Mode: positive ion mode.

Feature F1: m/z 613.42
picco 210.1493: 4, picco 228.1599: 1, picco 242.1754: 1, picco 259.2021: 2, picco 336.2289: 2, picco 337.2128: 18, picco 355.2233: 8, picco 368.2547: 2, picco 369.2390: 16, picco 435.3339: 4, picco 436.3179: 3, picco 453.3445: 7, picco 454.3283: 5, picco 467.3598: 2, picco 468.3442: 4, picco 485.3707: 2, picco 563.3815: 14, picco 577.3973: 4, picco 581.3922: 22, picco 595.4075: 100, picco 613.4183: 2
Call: No annotation. Retention 51.4 min.

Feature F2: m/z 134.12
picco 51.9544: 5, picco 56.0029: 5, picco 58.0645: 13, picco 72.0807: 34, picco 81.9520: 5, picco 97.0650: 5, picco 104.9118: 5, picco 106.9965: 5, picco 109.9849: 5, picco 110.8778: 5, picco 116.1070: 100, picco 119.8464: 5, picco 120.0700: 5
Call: No annotation. Retention 51.9 min.

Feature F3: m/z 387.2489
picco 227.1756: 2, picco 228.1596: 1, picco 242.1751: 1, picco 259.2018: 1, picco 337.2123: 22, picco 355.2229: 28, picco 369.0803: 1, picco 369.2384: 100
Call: Unassigned. Retention 52.2 min.

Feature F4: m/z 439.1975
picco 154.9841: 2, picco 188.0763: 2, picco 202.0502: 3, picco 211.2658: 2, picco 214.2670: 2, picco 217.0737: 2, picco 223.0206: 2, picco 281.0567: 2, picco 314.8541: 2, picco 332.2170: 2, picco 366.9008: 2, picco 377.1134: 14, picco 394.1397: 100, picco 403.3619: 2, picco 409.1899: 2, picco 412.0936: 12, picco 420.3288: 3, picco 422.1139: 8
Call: Unknown. Retention 52.7 min.

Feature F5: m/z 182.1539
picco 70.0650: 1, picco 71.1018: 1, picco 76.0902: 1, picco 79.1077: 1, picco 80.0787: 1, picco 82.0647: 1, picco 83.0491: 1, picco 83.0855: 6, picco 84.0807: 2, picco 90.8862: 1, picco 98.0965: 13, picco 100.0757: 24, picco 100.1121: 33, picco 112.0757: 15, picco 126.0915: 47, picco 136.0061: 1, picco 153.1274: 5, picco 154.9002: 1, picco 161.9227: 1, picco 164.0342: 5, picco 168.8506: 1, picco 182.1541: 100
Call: Unassigned. Retention 53.0 min.

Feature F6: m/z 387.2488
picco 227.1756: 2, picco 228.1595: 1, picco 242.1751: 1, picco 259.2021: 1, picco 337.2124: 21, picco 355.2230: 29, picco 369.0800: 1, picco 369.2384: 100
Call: Unknown. Retention 53.4 min.

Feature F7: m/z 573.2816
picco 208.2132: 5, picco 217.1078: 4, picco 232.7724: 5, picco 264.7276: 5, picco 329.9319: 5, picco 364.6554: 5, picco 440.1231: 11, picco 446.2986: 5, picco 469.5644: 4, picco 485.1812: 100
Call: Unknown. Retention 53.6 min.

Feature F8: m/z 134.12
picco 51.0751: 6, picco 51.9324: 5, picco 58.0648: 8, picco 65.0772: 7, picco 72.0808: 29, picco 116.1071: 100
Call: No annotation. Retention 53.6 min.

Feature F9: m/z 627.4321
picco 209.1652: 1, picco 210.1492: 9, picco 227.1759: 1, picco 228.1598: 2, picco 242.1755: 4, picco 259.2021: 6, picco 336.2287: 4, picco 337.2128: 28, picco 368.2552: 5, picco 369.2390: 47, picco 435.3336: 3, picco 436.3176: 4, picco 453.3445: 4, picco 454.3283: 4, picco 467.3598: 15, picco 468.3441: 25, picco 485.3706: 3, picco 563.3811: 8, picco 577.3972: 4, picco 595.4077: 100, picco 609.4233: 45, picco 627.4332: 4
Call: Unknown. Retention 53.7 min.

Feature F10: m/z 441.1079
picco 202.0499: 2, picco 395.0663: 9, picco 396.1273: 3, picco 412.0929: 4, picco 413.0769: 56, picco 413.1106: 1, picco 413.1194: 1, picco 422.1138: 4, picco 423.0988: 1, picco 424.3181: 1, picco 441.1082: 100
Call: Not annotated. Retention 54.3 min.

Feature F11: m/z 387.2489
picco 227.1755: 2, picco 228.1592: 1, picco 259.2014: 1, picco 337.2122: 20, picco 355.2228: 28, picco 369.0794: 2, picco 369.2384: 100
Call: Not annotated. Retention 55.1 min.

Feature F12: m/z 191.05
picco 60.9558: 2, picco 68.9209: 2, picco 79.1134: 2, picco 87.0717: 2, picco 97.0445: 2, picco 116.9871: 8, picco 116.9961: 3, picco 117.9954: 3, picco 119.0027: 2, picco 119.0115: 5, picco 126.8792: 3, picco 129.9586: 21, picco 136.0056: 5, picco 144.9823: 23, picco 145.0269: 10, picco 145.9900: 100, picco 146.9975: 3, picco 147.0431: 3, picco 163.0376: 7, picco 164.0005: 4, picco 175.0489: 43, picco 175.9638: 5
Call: Likely calcium adduct ion: CaC5H14N3Cl+. Retention 55.1 min.

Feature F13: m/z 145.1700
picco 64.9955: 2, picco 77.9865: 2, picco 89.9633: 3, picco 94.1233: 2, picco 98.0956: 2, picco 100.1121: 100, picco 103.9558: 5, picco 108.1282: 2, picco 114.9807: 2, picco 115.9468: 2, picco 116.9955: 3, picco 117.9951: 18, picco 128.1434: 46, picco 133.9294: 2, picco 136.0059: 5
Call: Unknown. Retention 55.2 min.

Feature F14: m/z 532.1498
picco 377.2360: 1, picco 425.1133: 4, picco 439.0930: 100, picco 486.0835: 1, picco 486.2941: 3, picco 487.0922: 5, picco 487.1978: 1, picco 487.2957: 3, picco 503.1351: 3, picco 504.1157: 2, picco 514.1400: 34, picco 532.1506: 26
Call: Not annotated. Retention 55.7 min.

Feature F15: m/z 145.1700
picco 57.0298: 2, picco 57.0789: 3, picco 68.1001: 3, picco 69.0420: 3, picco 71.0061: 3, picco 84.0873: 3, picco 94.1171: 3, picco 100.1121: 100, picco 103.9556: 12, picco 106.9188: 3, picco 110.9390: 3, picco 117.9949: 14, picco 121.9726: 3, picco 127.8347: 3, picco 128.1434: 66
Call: No annotation. Retention 55.8 min.

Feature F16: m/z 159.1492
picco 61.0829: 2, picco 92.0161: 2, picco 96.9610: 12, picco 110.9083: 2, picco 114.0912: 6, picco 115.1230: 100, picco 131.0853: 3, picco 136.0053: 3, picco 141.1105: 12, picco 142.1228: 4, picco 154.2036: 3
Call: Unassigned. Retention 55.9 min.

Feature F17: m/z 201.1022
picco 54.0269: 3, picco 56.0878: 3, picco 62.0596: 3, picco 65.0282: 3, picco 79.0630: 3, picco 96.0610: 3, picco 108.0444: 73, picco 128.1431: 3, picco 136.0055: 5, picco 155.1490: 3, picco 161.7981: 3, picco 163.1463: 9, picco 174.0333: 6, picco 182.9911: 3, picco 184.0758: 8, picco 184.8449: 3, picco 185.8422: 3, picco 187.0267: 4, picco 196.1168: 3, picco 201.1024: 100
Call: Not annotated. Retention 56.3 min.

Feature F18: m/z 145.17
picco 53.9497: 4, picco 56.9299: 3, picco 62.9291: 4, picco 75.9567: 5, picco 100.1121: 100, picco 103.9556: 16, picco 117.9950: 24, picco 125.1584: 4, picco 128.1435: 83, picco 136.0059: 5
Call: Unknown. Retention 56.4 min.

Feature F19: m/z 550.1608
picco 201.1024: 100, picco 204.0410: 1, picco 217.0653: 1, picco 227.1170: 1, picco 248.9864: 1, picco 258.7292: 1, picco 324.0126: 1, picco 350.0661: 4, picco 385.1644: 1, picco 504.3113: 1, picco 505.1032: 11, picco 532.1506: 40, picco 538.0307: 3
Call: Unassigned. Retention 56.5 min.

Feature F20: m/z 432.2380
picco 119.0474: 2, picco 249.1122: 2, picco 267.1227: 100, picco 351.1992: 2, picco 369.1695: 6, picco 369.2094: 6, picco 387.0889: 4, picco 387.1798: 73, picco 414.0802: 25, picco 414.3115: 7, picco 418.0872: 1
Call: No annotation. Retention 56.8 min.

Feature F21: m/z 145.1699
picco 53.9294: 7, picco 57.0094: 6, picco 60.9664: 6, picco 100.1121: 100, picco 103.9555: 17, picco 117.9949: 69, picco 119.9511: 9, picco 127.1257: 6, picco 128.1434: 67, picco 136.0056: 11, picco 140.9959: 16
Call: Unknown. Retention 57.1 min.

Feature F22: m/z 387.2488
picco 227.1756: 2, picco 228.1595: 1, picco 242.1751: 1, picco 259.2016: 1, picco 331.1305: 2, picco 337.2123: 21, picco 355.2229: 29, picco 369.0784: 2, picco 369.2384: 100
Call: Not annotated. Retention 57.4 min.

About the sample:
Source given for the study: environmental samples
Mass spectrometer: LTQ Orbitrap Velos Pro
Preparation in this study: Filtered stream water, nano-HPLC on in-house C18 column (ACN/water/formic acid gradient), LTQ Orbitrap Velos Pro, positive ESI, data-dependent top 5 CID MS2.
Material: stream water
Setting: West Elk stream
Health: hydraulic fracturing unimpacted
Treatment: DBNPA biocide
Time: day 14
Microcosm type: biotic
Dataset: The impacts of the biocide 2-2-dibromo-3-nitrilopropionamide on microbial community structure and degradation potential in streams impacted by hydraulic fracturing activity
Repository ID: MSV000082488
